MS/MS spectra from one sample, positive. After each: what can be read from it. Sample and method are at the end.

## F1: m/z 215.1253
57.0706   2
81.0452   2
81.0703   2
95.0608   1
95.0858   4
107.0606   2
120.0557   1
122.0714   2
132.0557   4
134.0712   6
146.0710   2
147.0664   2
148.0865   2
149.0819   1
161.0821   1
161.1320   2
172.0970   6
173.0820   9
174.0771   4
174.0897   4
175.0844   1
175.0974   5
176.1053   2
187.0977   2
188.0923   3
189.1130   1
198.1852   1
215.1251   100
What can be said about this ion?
Small ions: 148.0865 C8H10N3+, 134.0712 C7H8N3+, 107.0606 C6H7N2+, 95.0608 C5H7N2+, 81.0452 C4H5N2+, 57.0706 C4H9+. Observed at 712 s.

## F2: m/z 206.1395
56.0502   19 (C3H6N+)
73.0654   75
81.0452   21 (C4H5N2+)
83.0609   16 (C4H7N2+)
95.0607   24 (C5H7N2+)
97.0764   23 (C5H9N2+)
109.0764   21 (C6H9N2+)
110.0716   22 (C5H8N3+)
112.0873   27 (C5H10N3+)
115.9642   17
116.0530   37
122.0715   31 (C6H8N3+)
123.0914   19 (C7H11N2+)
124.0871   31 (C6H10N3+)
136.0868   18 (C7H10N3+)
137.0821   72 (C6H9N4+)
148.0867   36 (C8H10N3+)
149.0233   20
161.0821   22 (C8H9N4+)
163.0976   51 (C8H11N4+)
164.0923   35 (C7H10N5+)
164.1171   22
165.0770   27
165.1133   48 (C8H13N4+)
179.0928   41
189.1132   34 (C10H13N4+)
191.1430   26
206.1392   100 (precursor)
Annotation?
Ion formula probably C10H16N5+. Confidence 0.88. Observed at 695 s.

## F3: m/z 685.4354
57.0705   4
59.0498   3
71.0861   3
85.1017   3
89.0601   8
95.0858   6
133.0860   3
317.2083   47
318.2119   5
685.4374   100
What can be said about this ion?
Composition C42H63NaO4P+; not identified further. This ion alone may not settle the call. Observed at 686 s.

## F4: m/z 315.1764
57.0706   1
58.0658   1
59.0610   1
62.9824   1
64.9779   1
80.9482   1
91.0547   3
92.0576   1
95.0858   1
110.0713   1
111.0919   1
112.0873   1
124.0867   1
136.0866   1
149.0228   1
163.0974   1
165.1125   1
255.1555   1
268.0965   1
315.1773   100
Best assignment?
Precursor loses C2H4O2 to 255.1555. Small ions: 136.0866 C7H10N3+, 124.0867 C6H10N3+, 111.0919 C6H11N2+, 95.0858 C7H11+, 91.0547 C7H7+, 59.0610 C2H7N2+, 58.0658 C3H8N+, 57.0706 C4H9+. Often a marker: 91.0547 (benzyl or tropylium); isomers are possible. Observed at 691 s.

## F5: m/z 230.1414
56.0502   5 (C3H6N+)
58.0658   18 (C3H8N+)
62.0607   5
81.0452   6 (C4H5N2+)
90.9770   8
95.0606   5 (C5H7N2+)
95.0857   5 (C7H11+)
97.0762   5 (C5H9N2+)
110.0715   8 (C5H8N3+)
120.0554   5 (C6H6N3+)
122.0712   8 (C6H8N3+)
147.0664   18 (C7H7N4+)
148.0867   12 (C8H10N3+)
149.0820   13 (C7H9N4+)
161.0181   5
161.0819   8 (C8H9N4+)
163.0975   7 (C8H11N4+)
173.0819   5 (C9H9N4+)
176.1515   5
187.0976   11 (C10H11N4+)
188.0920   22
189.0993   4
189.1142   11 (C10H13N4+)
190.1083   12 (C9H12N5+)
191.1164   5 (C9H13N5+•)
202.1086   8 (C10H12N5+)
214.1088   6 (C11H12N5+)
230.1419   100 (precursor)
What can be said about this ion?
Ion formula probably C12H16N5+. The call may need more than this one scan. Confidence 0.75. Observed at 698 s.

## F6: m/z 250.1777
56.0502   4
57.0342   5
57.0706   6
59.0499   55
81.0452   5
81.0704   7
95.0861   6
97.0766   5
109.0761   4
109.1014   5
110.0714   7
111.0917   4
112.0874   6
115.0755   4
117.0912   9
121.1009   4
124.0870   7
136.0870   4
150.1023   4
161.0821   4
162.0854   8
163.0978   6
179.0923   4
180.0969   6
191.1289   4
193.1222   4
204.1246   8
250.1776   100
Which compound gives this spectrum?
Small ions: 109.1014 C8H13+, 95.0861 C7H11+, 81.0704 C6H9+, 59.0499 C3H7O+, 57.0706 C4H9+, 57.0342 C3H5O+, 56.0502 C3H6N+. Observed at 691 s.

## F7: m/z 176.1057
54.0345   6 (C3H4N+)
66.0344   4 (C4H4N+)
68.0500   6 (C4H6N+)
81.0452   5
82.0530   38
83.0608   9
86.0241   6
93.0451   13
94.0530   10
95.0607   26
97.0763   6
107.0606   6
108.0560   5
108.0684   4
109.0763   6
120.0557   5
122.0714   8
134.0712   58
135.0668   20
135.0790   100 (C7H12NaO+)
136.0742   11 (C6H11NNaO+)
136.0865   17
137.0946   4 (C7H14NaO+)
148.0866   10
149.0822   8
150.1023   6
161.0820   6
176.1056   88 (precursor)
Which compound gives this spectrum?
Ion formula probably C9H15NNaO+. This ion alone may not settle the call. Confidence 0.80. Observed at 708 s.

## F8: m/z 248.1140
56.0503   6 (C3H6N+)
59.0498   12 (C3H7O+)
59.0610   5 (C2H7N2+)
95.0609   6 (C5H7N2+)
95.0859   5 (C7H11+)
97.0766   5 (C5H9N2+)
110.0712   6 (C5H8N3+)
111.0919   5 (C6H11N2+)
112.0873   8 (C5H10N3+)
115.0754   5 (C6H11O2+)
124.0870   70 (C6H10N3+)
136.0865   6 (C7H10N3+)
137.0820   53 (C6H9N4+)
148.0865   7 (C8H10N3+)
161.0821   100 (C8H9N4+)
162.0858   6
163.0983   5 (C8H11N4+)
165.0770   15 (C7H9N4O+)
165.1130   5 (C8H13N4+)
179.0926   92 (C8H11N4O+)
180.0964   9
189.1136   7 (C10H13N4+)
202.1085   20 (C10H12N5+)
205.1199   11
206.1397   6
207.0870   16 (C9H11N4O2+)
220.1193   26 (C10H14N5O+)
230.1406   5
Which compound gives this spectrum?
Ion formula probably C11H14N5O2+. Confidence 0.61. Observed at 709 s.

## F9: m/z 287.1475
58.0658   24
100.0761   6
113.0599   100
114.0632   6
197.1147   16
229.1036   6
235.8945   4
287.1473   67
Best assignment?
Small ions: 100.0761 C5H10NO+, 58.0658 C3H8N+. Observed at 697 s.

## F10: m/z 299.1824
57.0706   2 (C4H9+)
59.0610   1
69.0704   1 (C5H9+)
70.0158   2
81.0704   2 (C6H9+)
83.0858   1 (C6H11+)
87.0445   4 (C4H7O2+)
89.0600   2 (C4H9O2+)
95.0859   2 (C7H11+)
97.1013   1 (C7H13+)
100.0761   1
110.0714   1
112.0872   1
124.0870   1
136.0869   1
149.0819   1 (C6H13O4+)
162.0138   2
162.9977   3
163.0976   1 (C7H15O4+)
175.0970   2 (C8H15O4+)
184.8888   3
197.1143   2 (C9H18NaO3+)
202.1081   1
253.1775   5 (C13H26NaO3+)
257.1507   2
257.2661   2
282.2782   2
299.1824   100 (precursor)
Which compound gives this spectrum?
Ion formula probably C14H28NaO5+. A better scan would help confirm this. Confidence 0.77. Observed at 710 s.

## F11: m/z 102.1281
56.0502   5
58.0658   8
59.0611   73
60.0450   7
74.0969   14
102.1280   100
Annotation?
Composition C6H16N+; not identified further. Observed at 697 s.

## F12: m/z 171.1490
59.0611   4 (C2H7N2+)
69.0704   3 (C5H9+)
72.0449   31 (C3H6NO+)
83.0608   3 (C4H7N2+)
83.0860   8 (C6H11+)
89.0713   58 (C3H9N2O+)
92.0498   6 (C6H6N+)
93.0576   6
100.1124   2 (C6H14N+)
124.0870   10
171.1489   100 (precursor)
Which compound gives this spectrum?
Tentatively 3-Cyclohexyl-1,1-dimethylurea, CN(C)C(=O)NC1CCCCC1 or a related isomer (C9H18N2O, [M+H]+). Confidence 0.54. Observed at 708 s.
Structure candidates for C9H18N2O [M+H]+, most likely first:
- 3-Cyclohexyl-1,1-dimethylurea, CN(C)C(=O)NC1CCCCC1, p=31%
- something else, p=69%

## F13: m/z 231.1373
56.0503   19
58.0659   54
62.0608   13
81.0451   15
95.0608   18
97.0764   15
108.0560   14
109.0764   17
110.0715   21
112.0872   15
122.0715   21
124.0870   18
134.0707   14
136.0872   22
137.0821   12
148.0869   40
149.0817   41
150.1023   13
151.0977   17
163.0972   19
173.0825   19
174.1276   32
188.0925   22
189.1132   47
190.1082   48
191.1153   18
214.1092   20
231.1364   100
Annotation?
Small ions: 174.1276 C12H16N+, 109.0764 C6H9N2+, 97.0764 C5H9N2+, 95.0608 C5H7N2+, 81.0451 C4H5N2+, 58.0659 C3H8N+, 56.0503 C3H6N+. Observed at 691 s.

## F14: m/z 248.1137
56.0503   7 (C3H6N+)
59.0498   13 (C3H7O+)
59.0611   6 (C2H7N2+)
95.0607   7 (C5H7N2+)
97.0764   9 (C5H9N2+)
110.0714   7 (C5H8N3+)
111.0918   8 (C6H11N2+)
112.0873   12 (C5H10N3+)
122.0715   8 (C6H8N3+)
124.0870   100 (C6H10N3+)
125.0903   8
136.0867   10 (C7H10N3+)
137.0821   39 (C6H9N4+)
138.1025   8 (C7H12N3+)
148.0867   7 (C8H10N3+)
150.1021   7 (C8H12N3+)
151.0974   6 (C7H11N4+)
161.0820   74 (C8H9N4+)
163.0972   9 (C8H11N4+)
165.0772   10 (C7H9N4O+)
165.1132   9 (C8H13N4+)
179.0926   75 (C8H11N4O+)
189.1129   10 (C10H13N4+)
202.1087   21 (C10H12N5+)
205.1196   13
206.1401   10
207.0872   14 (C9H11N4O2+)
220.1193   27 (C10H14N5O+)
Which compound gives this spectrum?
Ion formula probably C11H14N5O2+. Confidence 0.61. Observed at 683 s.

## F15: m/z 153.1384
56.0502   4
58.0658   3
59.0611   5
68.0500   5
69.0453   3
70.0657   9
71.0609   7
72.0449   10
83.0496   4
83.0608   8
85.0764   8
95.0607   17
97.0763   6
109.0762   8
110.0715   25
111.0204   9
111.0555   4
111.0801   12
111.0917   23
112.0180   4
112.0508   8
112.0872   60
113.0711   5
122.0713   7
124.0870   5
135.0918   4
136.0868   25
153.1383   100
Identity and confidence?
Composition C9H17N2+; not identified further. Observed at 710 s.

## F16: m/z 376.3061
57.0706   20 (C4H9+)
69.0704   10 (C5H9+)
81.0704   6 (C6H9+)
83.0860   17 (C6H11+)
89.0601   34
90.9771   14
93.0702   13 (C7H9+)
95.0859   38 (C7H11+)
97.0652   10 (C6H9O+)
107.0857   23 (C8H11+)
109.1015   25 (C8H13+)
121.1014   23 (C9H13+)
125.0961   5 (C8H13O+)
133.0857   17
135.1168   100 (C10H15+)
136.1202   10
139.0733   5
149.1324   13 (C11H17+)
151.0964   64 (C6H15O4+)
153.1274   20 (C10H17O+)
155.0677   5
156.1383   15 (C9H18NO+)
191.1792   34 (C14H23+)
192.1831   5
209.1895   7
213.1098   9
Best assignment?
C20H42NO5+; most likely C20H38O5 as [M+NH4]+. No structure assigned. Confidence 0.86. Observed at 705 s.

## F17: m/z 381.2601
90.9770   2
107.9669   2
171.0626   26 (C6H12NaO4+)
172.0663   1
173.0783   5 (C6H14NaO4+)
340.3576   1
381.2608   100 (precursor)
Identity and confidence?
Ion formula probably C20H38NaO5+. Confidence 0.67. Observed at 713 s.

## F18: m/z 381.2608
90.9768   2
107.9673   1
171.0626   27 (C6H12NaO4+)
172.0663   1
173.0783   5 (C6H14NaO4+)
340.3561   2
381.2609   100 (precursor)
Best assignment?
Ion formula probably C20H38NaO5+. Confidence 0.67. Observed at 689 s.

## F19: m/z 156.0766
58.0658   25 (C3H8N+)
59.0610   10 (C2H7N2+)
67.0548   11 (C5H7+)
69.0453   41 (C3H5N2+)
69.0705   14 (C5H9+)
70.0657   14 (C4H8N+)
72.0814   13 (C4H10N+)
81.0704   10
83.0608   9 (C4H7N2+)
85.0401   11 (C3H5N2O+)
85.0764   15 (C4H9N2+)
95.0859   14
97.0653   18
97.0763   33 (C5H9N2+)
98.0478   100
98.0968   11
109.0762   22
109.1014   15
110.0715   68 (C5H8N3+)
111.0918   21
112.0872   22 (C5H10N3+)
113.0828   10
114.0662   18 (C4H8N3O+)
114.0915   29
114.1026   43
138.1024   35
139.0741   96 (C6H9N3O+•)
156.0775   32 (precursor)
Identity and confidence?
C6H10N3O2+; most likely C6H9N3O2 as [M+H]+. No structure assigned. Confidence 0.77. Observed at 707 s.
Structure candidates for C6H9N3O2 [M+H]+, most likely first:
- histidine, NC(Cc1c[nH]cn1)C(=O)O, p=22%
- something else, p=78%

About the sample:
Mass spectrometer: Q Exactive
Run type: blank
Method: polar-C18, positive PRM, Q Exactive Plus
Project: Massive UTEP BB Pos PRM 04192019
MassIVE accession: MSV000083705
